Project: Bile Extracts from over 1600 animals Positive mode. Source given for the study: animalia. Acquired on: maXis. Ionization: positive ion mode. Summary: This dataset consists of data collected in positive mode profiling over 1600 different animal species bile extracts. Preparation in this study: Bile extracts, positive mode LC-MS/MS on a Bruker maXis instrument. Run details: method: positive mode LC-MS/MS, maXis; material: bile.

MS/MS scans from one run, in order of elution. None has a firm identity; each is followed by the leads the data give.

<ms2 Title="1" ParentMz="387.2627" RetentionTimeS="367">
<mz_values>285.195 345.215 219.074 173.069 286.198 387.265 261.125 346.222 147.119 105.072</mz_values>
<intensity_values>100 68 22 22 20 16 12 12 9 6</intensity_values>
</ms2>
Tentative formulas, best first: C23H35N2O3+ (80% of fragment height). Neutral losses: C3H6 to 345.215.

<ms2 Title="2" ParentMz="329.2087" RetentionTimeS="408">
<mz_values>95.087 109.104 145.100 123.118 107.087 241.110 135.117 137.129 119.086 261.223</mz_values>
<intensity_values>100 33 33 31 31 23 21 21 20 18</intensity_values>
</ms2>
Ion formula probably C21H29O3+. (p = 0.54).
Peak assignments: m/z 95.087 C7H11+ | m/z 119.086 C9H11+ | m/z 123.118 C9H15+ | m/z 135.117 C10H15+ | m/z 145.100 C11H13+

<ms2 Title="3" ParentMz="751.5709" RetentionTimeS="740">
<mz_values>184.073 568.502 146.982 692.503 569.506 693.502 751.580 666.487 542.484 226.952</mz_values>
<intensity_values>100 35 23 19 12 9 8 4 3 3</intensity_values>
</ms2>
Ion formula probably C41H81N2NaO6P+. This scan alone may not settle the call. (p = 0.71).
Peak assignments: m/z 692.503 C38H72NNaO6P+ loss of C3H9N
